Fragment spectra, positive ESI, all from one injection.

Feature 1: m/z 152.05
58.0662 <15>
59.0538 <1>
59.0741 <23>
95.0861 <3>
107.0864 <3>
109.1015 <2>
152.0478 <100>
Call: Unknown. Retention 39.2 min.

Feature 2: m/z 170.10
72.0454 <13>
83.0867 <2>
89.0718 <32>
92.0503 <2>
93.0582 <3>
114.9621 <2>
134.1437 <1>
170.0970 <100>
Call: Not annotated. Retention 39.1 min.

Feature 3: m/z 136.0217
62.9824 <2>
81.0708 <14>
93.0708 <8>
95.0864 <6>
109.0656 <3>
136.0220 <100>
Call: No confident match or formula. Retention 39.1 min.

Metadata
Sample origin: Burkholderia_sp
Acquired on: Q Exactive
Preparation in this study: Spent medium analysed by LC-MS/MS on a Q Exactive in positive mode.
Material: spent medium
Treatment: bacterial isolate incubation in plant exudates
Strain: URHA0054
Method: Q Exactive, positive mode, LC-MS/MS
Data set: Avena isolates exudates uptake
Keywords: Avena, isolates, exudates, uptake
MassIVE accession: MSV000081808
